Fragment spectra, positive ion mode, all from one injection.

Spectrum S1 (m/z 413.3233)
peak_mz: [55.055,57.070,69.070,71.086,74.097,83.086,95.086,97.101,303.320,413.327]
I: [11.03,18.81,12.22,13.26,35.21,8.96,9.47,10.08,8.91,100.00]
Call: By mass alone: 97.101 C7H13+, 95.086 C7H11+, 83.086 C6H11+, 71.086 C5H11+. No confident formula. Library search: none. Observed at 12.9 min.

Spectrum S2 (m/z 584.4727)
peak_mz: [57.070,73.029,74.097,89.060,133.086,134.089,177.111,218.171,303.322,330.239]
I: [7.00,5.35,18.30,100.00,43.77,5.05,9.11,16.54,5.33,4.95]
label: ["C4H9+","C3H5O2+",null,"C4H9O2+",null,null,null,null,null,null]
Call: [M+NH4]+ of C30H62O9; a weak lead is CCCCCCCCCCCCCCOCCOCCOCCOCCOCCOCCOCCOCCO or something close to it. Class: Organooxygen compounds. (p = 0.65). Observed at 13.0 min.
Candidates for C30H62O9 [M+NH4]+, with the chance of each: CCCCCCCCCCCCCCOCCOCCOCCOCCOCCOCCOCCOCCO (0.65); not listed (0.35)

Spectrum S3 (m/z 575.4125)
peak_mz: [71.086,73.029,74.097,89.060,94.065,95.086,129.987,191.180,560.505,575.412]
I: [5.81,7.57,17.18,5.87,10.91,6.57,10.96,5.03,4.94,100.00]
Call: Best ion formula, uncertain: C29H60NaO9+. This ion alone may not settle the call. Observed at 13.0 min.

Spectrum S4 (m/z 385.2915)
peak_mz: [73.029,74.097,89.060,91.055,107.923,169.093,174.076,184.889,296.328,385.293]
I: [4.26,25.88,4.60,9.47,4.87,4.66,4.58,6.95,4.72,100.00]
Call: By mass alone: 91.055 C7H7+, 89.060 C4H9O2+, 74.097 C4H12N+, 73.029 C3H5O2+. Possible markers: 91.055 (benzyl or tropylium), 89.060 (polyethylene glycol unit). No confident formula. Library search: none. Observed at 13.0 min.

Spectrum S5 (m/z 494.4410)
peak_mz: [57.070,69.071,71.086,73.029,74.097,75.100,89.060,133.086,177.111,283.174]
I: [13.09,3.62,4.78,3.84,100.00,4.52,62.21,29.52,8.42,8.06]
label: ["C4H9+",null,"C5H11+",null,null,null,null,null,null,null]
Call: Best ion formula, uncertain: C27H60NO6+. (p = 0.81). Observed at 13.2 min.

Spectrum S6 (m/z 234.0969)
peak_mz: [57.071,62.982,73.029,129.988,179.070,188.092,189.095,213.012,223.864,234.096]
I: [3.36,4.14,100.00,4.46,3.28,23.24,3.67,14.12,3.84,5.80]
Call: Mass differences fit CH2O2 to 188.092. Tentative formulas, best first: C9H16NO6+ (40% of fragment height). If right, neutral C9H15NO6, [M+H]+. If C9H16NO6+: peaks explained: 188.092 C8H14NO4+, 73.029 C3H5O2+. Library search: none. Observed at 13.4 min.

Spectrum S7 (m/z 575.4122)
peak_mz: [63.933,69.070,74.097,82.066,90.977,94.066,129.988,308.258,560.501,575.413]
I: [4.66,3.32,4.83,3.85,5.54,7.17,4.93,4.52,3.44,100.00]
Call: Best ion formula, uncertain: C29H60NaO9+. This ion alone may not settle the call. Observed at 13.6 min.

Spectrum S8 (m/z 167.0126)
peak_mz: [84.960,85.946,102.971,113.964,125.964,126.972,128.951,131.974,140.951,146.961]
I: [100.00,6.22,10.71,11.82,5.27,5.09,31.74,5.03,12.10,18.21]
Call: Reads as inorganic or metal-containing ion. (p = 0.65). Observed at 13.6 min.

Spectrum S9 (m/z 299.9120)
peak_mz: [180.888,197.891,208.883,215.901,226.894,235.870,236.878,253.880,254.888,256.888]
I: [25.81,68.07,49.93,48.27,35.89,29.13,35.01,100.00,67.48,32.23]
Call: Reads as inorganic or metal-containing ion. (p = 0.80). Observed at 13.7 min.

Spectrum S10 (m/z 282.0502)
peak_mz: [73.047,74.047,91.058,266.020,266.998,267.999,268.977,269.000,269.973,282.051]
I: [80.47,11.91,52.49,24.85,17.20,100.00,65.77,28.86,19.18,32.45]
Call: No confident formula. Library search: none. Observed at 14.8 min.

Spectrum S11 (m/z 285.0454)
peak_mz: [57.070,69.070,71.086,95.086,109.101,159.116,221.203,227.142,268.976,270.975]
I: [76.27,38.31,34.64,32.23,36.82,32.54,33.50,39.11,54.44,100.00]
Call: By mass alone: 71.086 C5H11+, 69.070 C5H9+. No confident formula. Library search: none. Observed at 15.5 min.

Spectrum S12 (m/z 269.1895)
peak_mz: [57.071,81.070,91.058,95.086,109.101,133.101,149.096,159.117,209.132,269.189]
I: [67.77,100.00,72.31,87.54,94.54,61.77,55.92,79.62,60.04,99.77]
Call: Tentative formulas, best first: C19H25O+ (61% of fragment height). If C19H25O+: peaks explained: 209.132 C16H17+, 109.101 C8H13+, 95.086 C7H11+, 81.070 C6H9+, 57.071 C4H9+. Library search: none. Observed at 15.7 min.

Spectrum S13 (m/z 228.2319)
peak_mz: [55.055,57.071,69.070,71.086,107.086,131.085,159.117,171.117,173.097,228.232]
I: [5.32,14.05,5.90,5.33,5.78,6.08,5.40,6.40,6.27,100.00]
label: ["C4H7+","C4H9+","C5H9+","C5H11+","C8H11+",null,null,null,null,"C14H30NO+ (precursor)"]
Call: Best ion formula, uncertain: C14H30NO+. (p = 0.79). Observed at 15.8 min.
Candidates for C14H29NO [M+H]+, with the chance of each: Tetradecanamide, CCCCCCCCCCCCCC(N)=O (0.22); NN-Dimethyllauramide, CCCCCCCCCCCC(=O)N(C)C (0.05); not listed (0.73)

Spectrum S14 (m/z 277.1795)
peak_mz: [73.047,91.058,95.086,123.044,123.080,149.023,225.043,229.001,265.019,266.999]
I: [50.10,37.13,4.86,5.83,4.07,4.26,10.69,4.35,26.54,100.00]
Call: Reads as siloxane background ion. (p = 0.95). Observed at 16.0 min.

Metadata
Source given for the study: environmental samples
Acquired on: Q Exactive HF
Preparation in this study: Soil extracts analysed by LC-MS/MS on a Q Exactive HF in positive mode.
Method: positive mode LC-MS/MS, Q Exactive HF
Material: forest soil
Setting: forest
Title: Tuebingen Forest Soil Meta-Metabolome
Tags: Soil, Meta-Metabolome
